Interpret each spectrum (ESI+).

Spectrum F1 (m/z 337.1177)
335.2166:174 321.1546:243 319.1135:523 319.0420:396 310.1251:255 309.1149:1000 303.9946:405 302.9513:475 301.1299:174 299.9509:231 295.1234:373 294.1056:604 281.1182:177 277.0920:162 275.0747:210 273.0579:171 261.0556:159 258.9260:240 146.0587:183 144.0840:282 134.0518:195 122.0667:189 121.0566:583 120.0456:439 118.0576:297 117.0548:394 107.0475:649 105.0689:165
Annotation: Low-mass fragments fit 117.0548 C5H9O3+, 105.0689 C8H9+. Elutes at 13.9 min.

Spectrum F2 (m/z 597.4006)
595.2828:82 580.2458:41 561.3928:71 544.3776:73 509.2747:42 435.3414:69(C27H47O4+) 417.3307:116 401.3229:54(C23H45O5+) 400.3315:223(C27H44O2+•) 399.3228:1000(C27H43O2+) 382.3067:79 381.3096:265 323.1934:62 309.0679:124 308.1634:44 299.1255:140(C18H19O4+) 295.2249:42(C18H31O3+) 273.2184:179(C19H29O+) 272.1980:68 271.2022:308(C19H27O+) 269.1512:78(C18H21O2+) 268.1418:85 133.1063:46 131.0450:48 121.0991:51 119.0750:40 109.1011:99(C8H13+) 107.0732:78
Annotation: Ion formula probably C33H57O9+. Class: Steroids and steroid derivatives. Elutes at 14.1 min.

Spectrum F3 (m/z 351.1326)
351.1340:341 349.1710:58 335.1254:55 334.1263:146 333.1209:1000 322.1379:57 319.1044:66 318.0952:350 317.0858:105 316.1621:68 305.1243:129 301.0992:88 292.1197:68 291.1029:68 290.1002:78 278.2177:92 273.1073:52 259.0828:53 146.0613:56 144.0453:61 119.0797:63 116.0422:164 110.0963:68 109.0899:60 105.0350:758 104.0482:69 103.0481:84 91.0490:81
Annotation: Precursor loses H2O to 333.1209, CH2O2 to 305.1243. Low-mass fragments fit 110.0963 C7H12N+. Candidate ion formulas, none certain: C18H18F3N2O2+, score 0.25. Elutes at 14.2 min.

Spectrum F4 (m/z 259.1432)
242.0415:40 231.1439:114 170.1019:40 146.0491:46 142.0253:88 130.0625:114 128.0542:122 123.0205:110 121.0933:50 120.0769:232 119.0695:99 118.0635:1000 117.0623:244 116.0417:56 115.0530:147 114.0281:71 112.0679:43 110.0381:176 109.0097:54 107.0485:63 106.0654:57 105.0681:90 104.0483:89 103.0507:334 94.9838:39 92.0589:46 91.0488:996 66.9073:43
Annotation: Low-mass fragments fit 106.0654 C7H8N+. Candidate ion formulas, none certain: C15H19N2O2+, score 0.28. Elutes at 14.0 min.

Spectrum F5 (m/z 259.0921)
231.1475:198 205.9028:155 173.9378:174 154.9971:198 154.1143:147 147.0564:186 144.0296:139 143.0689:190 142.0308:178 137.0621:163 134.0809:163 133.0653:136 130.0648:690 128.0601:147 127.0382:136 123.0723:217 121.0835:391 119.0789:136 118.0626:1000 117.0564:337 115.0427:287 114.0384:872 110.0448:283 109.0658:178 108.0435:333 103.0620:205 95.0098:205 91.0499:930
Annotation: Low-mass fragments fit 134.0809 C5H12NO3+. Elutes at 13.9 min.

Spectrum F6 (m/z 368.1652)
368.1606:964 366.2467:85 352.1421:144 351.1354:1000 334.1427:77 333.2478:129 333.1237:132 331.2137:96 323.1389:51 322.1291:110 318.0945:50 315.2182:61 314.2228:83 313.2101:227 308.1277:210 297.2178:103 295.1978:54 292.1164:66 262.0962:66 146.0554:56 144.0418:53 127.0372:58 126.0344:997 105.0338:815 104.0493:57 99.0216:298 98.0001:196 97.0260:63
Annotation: Precursor loses NH3 to 351.1354. Low-mass fragments fit 104.0493 C7H6N+. Candidate ion formulas, none certain: C17H26N3O4S+, score 0.28. Elutes at 14.1 min.

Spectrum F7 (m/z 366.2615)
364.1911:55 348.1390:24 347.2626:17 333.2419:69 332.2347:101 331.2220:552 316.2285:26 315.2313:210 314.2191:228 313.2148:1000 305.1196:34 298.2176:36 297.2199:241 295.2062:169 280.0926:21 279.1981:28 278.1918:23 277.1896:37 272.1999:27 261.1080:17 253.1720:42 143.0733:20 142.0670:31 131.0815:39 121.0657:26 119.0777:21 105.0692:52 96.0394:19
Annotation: Precursor loses H2O + NH3 to 331.2220. Low-mass fragments fit 105.0692 C8H9+. Elutes at 14.1 min.

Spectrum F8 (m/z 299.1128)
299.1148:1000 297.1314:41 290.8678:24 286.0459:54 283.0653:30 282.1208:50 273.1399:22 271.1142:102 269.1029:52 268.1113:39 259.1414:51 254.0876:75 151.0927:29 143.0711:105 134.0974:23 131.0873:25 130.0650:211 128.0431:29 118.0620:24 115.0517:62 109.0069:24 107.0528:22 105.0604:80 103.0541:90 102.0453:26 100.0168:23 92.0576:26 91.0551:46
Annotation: Low-mass fragments fit 130.0650 C9H8N+, 103.0541 C8H7+. Elutes at 14.0 min.

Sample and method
Sample origin: Bacteria (unidentified marine isolate)
Instrument: micrOTOF-Q II
This injection: insecticidal activity class: C; extract: ethyl acetate; material: bacterial culture extract; medium: A1 liquid medium; method: C18 reverse phase, ESI positive, micrOTOF-Q II
Project: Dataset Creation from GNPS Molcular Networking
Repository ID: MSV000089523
